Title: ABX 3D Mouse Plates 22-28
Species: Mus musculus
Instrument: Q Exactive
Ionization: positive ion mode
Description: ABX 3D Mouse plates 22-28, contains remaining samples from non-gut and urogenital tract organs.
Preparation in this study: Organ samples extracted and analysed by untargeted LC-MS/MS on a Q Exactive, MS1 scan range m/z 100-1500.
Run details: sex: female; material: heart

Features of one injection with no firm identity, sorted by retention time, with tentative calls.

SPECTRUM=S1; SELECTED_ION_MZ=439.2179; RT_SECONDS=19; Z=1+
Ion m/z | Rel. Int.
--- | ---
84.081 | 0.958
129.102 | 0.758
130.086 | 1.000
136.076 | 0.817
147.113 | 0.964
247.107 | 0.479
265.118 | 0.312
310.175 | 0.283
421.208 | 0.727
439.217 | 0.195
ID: [M+H]+ of C20H30N4O7; a weak lead is Tyr-Glu-Lys, NCCCCC(NC(=O)C(CCC(=O)O)NC(=O)C(N)Cc1ccc(O)cc1)C(=O)O or something close to it. Class: Polypeptides. Confidence 0.65.
Chance of each structure for C20H30N4O7 [M+H]+: Tyr-Glu-Lys, NCCCCC(NC(=O)C(CCC(=O)O)NC(=O)C(N)Cc1ccc(O)cc1)C(=O)O, p=0.65; none of these, p=0.35
Assigned peaks: m/z 439.217 C20H31N4O7+ (precursor); m/z 421.208 C20H29N4O6+ loss of H2O; m/z 310.175 C15H24N3O4+; m/z 265.118 C13H17N2O4+; m/z 247.107 C13H15N2O3+; m/z 147.113 C6H15N2O2+; m/z 136.076 C8H10NO+; m/z 130.086 C6H12NO2+; m/z 129.102 C6H13N2O+; m/z 84.081 C5H10N+

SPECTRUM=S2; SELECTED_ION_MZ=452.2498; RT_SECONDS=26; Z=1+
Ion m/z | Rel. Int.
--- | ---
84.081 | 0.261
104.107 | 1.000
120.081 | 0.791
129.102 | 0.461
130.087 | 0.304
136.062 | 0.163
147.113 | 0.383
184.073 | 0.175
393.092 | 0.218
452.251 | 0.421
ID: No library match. Formula candidates: C21H34N5O6+, score 0.11. Small ions: 147.113 C6H15N2O2+, 136.062 C5H6N5+, 130.087 C6H12NO2+, 129.102 C6H13N2O+, 120.081 C8H10N+, 104.107 C5H14NO+, 84.081 C5H10N+. Commonly read as 136.062 (protonated adenine), 120.081 (phenylalanine immonium), 104.107 (choline), though other structures fit.

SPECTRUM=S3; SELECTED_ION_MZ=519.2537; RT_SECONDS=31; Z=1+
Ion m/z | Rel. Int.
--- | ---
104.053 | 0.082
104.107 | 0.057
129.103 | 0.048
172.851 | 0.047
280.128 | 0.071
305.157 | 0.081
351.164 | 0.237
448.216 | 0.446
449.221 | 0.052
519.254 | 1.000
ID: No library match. No formula scored well. Small ions: 129.103 C6H13N2O+, 104.107 C5H14NO+.

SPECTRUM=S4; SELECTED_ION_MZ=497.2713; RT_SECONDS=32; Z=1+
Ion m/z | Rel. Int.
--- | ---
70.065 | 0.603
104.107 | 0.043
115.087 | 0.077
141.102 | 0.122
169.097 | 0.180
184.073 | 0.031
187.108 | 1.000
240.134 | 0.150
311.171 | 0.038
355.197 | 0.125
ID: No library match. No formula scored well. Small ions: 169.097 C8H13N2O2+, 115.087 C5H11N2O+, 70.065 C4H8N+. Commonly read as 70.065 (proline immonium), though other structures fit.

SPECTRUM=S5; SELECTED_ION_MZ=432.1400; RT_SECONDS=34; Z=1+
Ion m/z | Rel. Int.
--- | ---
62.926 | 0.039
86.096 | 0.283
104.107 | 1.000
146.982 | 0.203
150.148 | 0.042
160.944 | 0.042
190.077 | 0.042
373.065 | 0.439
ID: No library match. No formula scored well. Small ions: 104.107 C5H14NO+, 86.096 C5H12N+. Commonly read as 104.107 (choline), 86.096 (leucine or isoleucine immonium), though other structures fit.

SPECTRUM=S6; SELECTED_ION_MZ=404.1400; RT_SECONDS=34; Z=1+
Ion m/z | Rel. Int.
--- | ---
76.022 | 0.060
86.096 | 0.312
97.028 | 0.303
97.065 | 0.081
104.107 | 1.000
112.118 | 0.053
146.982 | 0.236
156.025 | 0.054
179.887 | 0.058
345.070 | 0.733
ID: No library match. No formula scored well. Small ions: 104.107 C5H14NO+, 97.065 C6H9O+, 97.028 C5H5O2+, 86.096 C5H12N+. Commonly read as 104.107 (choline), 86.096 (leucine or isoleucine immonium), though other structures fit.

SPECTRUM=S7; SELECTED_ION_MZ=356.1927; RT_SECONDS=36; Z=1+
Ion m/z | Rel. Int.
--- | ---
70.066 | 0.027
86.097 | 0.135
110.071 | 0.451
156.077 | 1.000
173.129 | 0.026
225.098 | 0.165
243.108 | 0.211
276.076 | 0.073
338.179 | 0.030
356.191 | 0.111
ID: [M+H]+ of C15H25N5O5; a weak lead is CC(C)CC(N)C(=O)NC(CO)C(=O)NC(Cc1cnc[nH]1)C(=O)O or something close to it. Class: Polypeptides. Confidence 0.52.
Chance of each structure for C15H25N5O5 [M+H]+: CC(C)CC(N)C(=O)NC(CO)C(=O)NC(Cc1cnc[nH]1)C(=O)O, p=0.09; CCC(C)C(N)C(=O)NC(CO)C(=O)NC(Cc1cnc[nH]1)C(=O)O, p=0.03; none of these, p=0.88
Assigned peaks: m/z 356.191 C15H26N5O5+ (precursor); m/z 243.108 C9H15N4O4+; m/z 225.098 C9H13N4O3+; m/z 156.077 C6H10N3O2+; m/z 110.071 C5H8N3+; m/z 86.097 C5H12N+

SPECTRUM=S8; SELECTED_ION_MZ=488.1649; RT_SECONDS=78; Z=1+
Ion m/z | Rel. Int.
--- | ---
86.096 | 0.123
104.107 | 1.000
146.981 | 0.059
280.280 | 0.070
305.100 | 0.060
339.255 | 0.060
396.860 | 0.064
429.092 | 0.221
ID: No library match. Formula candidates: C23H26N3O9+, score 0.37. Neutral losses: C3H9N to 429.092. Small ions: 104.107 C5H14NO+, 86.096 C5H12N+. Commonly read as 104.107 (choline), though other structures fit.

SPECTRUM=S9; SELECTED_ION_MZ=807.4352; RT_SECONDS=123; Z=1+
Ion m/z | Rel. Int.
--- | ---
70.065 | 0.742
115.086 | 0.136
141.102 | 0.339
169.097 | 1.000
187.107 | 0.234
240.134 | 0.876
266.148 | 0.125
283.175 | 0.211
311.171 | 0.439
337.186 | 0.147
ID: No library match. No formula scored well. Small ions: 169.097 C8H13N2O2+, 141.102 C7H13N2O+, 115.086 C5H11N2O+, 70.065 C4H8N+. Commonly read as 70.065 (proline immonium), though other structures fit.

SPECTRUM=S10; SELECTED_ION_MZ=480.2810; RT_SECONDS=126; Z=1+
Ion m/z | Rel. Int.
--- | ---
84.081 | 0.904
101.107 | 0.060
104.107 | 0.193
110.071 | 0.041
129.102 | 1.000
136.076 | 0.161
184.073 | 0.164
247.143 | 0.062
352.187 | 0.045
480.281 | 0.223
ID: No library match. No formula scored well. Small ions: 136.076 C8H10NO+, 129.102 C6H13N2O+, 104.107 C5H14NO+, 101.107 C5H13N2+, 84.081 C5H10N+. Commonly read as 136.076 (tyrosine immonium), 104.107 (choline), 84.081 (lysine or pipecolate immonium), though other structures fit.

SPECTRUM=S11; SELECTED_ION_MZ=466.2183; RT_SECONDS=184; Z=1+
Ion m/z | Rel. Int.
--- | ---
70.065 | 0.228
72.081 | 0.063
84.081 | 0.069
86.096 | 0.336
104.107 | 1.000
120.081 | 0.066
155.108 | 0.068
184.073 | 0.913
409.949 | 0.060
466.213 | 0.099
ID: Best ion formula, uncertain: C20H37NO9P+. Confidence 0.75.
Assigned peaks: m/z 184.073 C5H15NO4P+; m/z 120.081 C8H10N+; m/z 104.107 C5H14NO+; m/z 86.096 C5H12N+; m/z 84.081 C5H10N+; m/z 72.081 C4H10N+; m/z 70.065 C4H8N+

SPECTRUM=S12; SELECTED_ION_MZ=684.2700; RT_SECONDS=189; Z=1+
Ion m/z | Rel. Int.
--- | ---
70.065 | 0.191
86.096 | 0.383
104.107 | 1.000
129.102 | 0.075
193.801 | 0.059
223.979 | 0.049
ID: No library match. Formula candidates: C29H42N5O14+, score 0.12. Small ions: 129.102 C6H13N2O+, 104.107 C5H14NO+, 86.096 C5H12N+, 70.065 C4H8N+. Commonly read as 104.107 (choline), 86.096 (leucine or isoleucine immonium), 70.065 (proline immonium), though other structures fit.

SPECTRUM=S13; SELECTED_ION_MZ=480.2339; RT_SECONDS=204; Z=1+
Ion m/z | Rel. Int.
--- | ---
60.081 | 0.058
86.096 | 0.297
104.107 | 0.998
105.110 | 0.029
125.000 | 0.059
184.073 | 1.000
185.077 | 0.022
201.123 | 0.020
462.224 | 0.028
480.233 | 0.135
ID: Best ion formula, uncertain: C21H39NO9P+. Confidence 0.65.
Assigned peaks: m/z 480.233 C21H39NO9P+ (precursor); m/z 184.073 C5H15NO4P+; m/z 125.000 C2H6O4P+; m/z 104.107 C5H14NO+; m/z 86.096 C5H12N+; m/z 60.081 C3H10N+

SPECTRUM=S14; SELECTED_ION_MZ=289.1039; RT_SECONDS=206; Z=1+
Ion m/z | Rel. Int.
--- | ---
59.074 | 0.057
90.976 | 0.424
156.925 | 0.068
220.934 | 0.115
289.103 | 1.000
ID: Best ion formula, uncertain: C14H18NaO5+. This ion alone may not settle the call.

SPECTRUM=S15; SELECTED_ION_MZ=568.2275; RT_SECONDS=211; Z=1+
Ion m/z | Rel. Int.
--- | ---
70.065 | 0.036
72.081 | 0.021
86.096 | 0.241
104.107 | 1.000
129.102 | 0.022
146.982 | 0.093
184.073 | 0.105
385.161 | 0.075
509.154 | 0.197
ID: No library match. Formula candidates: C29H34N3O9+, score 0.18. Neutral losses: C3H9N to 509.154. Small ions: 104.107 C5H14NO+, 86.096 C5H12N+. Commonly read as 104.107 (choline), though other structures fit.

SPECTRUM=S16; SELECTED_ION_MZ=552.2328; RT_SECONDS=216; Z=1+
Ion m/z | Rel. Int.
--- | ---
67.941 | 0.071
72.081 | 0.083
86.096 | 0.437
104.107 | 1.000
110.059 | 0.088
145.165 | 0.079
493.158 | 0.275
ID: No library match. No formula scored well. Small ions: 104.107 C5H14NO+, 86.096 C5H12N+, 72.081 C4H10N+. Commonly read as 104.107 (choline), 86.096 (leucine or isoleucine immonium), though other structures fit.

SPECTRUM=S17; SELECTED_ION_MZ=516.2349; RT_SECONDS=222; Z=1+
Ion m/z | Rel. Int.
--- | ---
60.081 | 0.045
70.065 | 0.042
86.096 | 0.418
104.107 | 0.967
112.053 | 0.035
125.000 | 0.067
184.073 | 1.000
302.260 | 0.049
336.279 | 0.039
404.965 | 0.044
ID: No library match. Formula candidates: C24H39NO9P+, score 0.66. Top candidate: [M+H]+ of C24H38NO9P. Assuming C24H39NO9P+: fragment formulas: 184.073 C5H15NO4P+, 125.000 C2H6O4P+, 104.107 C5H14NO+, 86.096 C5H12N+, 70.065 C4H8N+, 60.081 C3H10N+.

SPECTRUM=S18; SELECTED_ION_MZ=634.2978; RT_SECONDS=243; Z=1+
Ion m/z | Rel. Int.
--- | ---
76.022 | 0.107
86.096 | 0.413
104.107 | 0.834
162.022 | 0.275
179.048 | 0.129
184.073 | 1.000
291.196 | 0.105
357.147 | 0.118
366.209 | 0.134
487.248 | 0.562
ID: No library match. No formula scored well. Small ions: 104.107 C5H14NO+, 86.096 C5H12N+. Commonly read as 104.107 (choline), though other structures fit.

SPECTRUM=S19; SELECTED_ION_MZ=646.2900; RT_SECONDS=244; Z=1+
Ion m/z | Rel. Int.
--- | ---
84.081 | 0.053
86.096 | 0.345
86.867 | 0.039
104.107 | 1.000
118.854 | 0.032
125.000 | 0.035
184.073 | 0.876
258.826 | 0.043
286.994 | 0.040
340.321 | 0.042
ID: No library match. No formula scored well. Small ions: 104.107 C5H14NO+, 86.096 C5H12N+, 84.081 C5H10N+. Commonly read as 104.107 (choline), though other structures fit.

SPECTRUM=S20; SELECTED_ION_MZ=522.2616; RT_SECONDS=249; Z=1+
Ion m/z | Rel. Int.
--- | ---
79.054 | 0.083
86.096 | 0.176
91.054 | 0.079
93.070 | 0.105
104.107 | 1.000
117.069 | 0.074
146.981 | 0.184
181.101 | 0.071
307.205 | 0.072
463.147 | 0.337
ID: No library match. No formula scored well. Small ions: 117.069 C9H9+, 104.107 C5H14NO+, 93.070 C7H9+, 91.054 C7H7+, 86.096 C5H12N+, 79.054 C6H7+. Commonly read as 104.107 (choline), 86.096 (leucine or isoleucine immonium), though other structures fit.

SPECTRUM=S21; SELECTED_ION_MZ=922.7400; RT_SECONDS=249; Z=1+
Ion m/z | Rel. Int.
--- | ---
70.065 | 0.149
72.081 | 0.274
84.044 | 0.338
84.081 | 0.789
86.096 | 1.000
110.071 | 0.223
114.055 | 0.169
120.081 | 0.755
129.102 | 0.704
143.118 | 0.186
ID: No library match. No formula scored well. Small ions: 143.118 C7H15N2O+, 129.102 C6H13N2O+, 120.081 C8H10N+, 114.055 C5H8NO2+, 110.071 C5H8N3+, 86.096 C5H12N+, 84.081 C5H10N+, 84.044 C4H6NO+, 72.081 C4H10N+, 70.065 C4H8N+. Commonly read as 120.081 (phenylalanine immonium), 110.071 (histidine immonium), 86.096 (leucine or isoleucine immonium), though other structures fit.

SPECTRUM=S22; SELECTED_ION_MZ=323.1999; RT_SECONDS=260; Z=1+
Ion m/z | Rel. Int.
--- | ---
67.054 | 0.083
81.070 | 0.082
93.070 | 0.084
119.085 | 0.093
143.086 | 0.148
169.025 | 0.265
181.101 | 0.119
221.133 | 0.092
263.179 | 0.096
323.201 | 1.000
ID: Best ion formula, uncertain: C22H27O2+. Confidence 0.66.
Assigned peaks: m/z 323.201 C22H27O2+ (precursor); m/z 263.179 C20H23+ loss of C2H4O2; m/z 181.101 C14H13+; m/z 143.086 C11H11+; m/z 119.085 C9H11+; m/z 93.070 C7H9+; m/z 81.070 C6H9+; m/z 67.054 C5H7+

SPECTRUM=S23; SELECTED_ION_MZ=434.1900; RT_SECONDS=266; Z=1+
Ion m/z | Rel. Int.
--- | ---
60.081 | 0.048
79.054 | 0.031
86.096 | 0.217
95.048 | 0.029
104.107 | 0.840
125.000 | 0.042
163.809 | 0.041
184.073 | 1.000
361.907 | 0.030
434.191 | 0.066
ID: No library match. No formula scored well. Small ions: 104.107 C5H14NO+, 86.096 C5H12N+. Commonly read as 104.107 (choline), though other structures fit.

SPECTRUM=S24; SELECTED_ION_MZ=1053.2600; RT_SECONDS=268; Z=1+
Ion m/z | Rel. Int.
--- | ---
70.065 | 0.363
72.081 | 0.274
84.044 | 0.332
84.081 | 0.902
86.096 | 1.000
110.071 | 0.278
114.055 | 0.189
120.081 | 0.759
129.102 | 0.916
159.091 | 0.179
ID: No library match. No formula scored well. Small ions: 159.091 C10H11N2+, 129.102 C6H13N2O+, 120.081 C8H10N+, 114.055 C5H8NO2+, 110.071 C5H8N3+, 86.096 C5H12N+, 84.081 C5H10N+, 84.044 C4H6NO+, 72.081 C4H10N+, 70.065 C4H8N+. Commonly read as 159.091 (tryptophan immonium), 120.081 (phenylalanine immonium), 110.071 (histidine immonium), though other structures fit.

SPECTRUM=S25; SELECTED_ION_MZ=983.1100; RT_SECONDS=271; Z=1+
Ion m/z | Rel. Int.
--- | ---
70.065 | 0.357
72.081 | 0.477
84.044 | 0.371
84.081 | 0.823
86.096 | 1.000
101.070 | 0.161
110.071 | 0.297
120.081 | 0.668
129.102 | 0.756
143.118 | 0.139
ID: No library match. No formula scored well. Small ions: 143.118 C7H15N2O+, 129.102 C6H13N2O+, 120.081 C8H10N+, 110.071 C5H8N3+, 101.070 C4H9N2O+, 86.096 C5H12N+, 84.081 C5H10N+, 84.044 C4H6NO+, 72.081 C4H10N+, 70.065 C4H8N+. Commonly read as 120.081 (phenylalanine immonium), 110.071 (histidine immonium), 86.096 (leucine or isoleucine immonium), though other structures fit.

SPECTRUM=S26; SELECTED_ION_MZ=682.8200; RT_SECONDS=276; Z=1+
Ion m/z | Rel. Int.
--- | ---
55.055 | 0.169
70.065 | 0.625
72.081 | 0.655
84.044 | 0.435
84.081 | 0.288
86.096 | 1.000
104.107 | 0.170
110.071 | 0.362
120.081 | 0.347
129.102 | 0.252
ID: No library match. No formula scored well. Small ions: 129.102 C6H13N2O+, 120.081 C8H10N+, 110.071 C5H8N3+, 104.107 C5H14NO+, 86.096 C5H12N+, 84.081 C5H10N+, 84.044 C4H6NO+, 72.081 C4H10N+, 70.065 C4H8N+, 55.055 C4H7+. Commonly read as 120.081 (phenylalanine immonium), 110.071 (histidine immonium), 104.107 (choline), though other structures fit.

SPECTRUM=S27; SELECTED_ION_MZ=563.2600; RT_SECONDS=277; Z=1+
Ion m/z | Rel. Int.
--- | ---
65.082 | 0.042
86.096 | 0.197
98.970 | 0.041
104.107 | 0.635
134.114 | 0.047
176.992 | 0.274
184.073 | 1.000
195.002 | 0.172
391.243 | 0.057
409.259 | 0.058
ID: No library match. No formula scored well. Small ions: 104.107 C5H14NO+, 86.096 C5H12N+. Commonly read as 104.107 (choline), though other structures fit.

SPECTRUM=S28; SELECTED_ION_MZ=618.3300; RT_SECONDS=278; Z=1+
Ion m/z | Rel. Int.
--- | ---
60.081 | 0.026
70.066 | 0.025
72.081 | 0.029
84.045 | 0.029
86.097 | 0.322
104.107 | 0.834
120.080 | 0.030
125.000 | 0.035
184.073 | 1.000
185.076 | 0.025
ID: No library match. No formula scored well. Small ions: 104.107 C5H14NO+, 86.097 C5H12N+. Commonly read as 104.107 (choline), though other structures fit.

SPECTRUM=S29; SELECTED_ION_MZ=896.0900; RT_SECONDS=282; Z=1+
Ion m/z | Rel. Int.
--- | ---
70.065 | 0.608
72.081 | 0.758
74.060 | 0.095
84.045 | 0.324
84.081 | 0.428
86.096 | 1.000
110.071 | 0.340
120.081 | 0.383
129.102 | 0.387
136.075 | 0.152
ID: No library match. No formula scored well. Small ions: 129.102 C6H13N2O+, 120.081 C8H10N+, 110.071 C5H8N3+, 86.096 C5H12N+, 84.081 C5H10N+, 84.045 C4H6NO+, 74.060 C3H8NO+, 72.081 C4H10N+, 70.065 C4H8N+. Commonly read as 120.081 (phenylalanine immonium), 110.071 (histidine immonium), 86.096 (leucine or isoleucine immonium), though other structures fit.

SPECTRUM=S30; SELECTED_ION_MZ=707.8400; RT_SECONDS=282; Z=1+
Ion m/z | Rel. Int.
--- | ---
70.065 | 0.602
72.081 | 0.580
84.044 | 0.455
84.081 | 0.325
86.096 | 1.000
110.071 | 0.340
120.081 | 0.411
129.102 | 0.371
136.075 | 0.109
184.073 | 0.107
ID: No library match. No formula scored well. Small ions: 129.102 C6H13N2O+, 120.081 C8H10N+, 110.071 C5H8N3+, 86.096 C5H12N+, 84.081 C5H10N+, 84.044 C4H6NO+, 72.081 C4H10N+, 70.065 C4H8N+. Commonly read as 120.081 (phenylalanine immonium), 110.071 (histidine immonium), 84.081 (lysine or pipecolate immonium), though other structures fit.
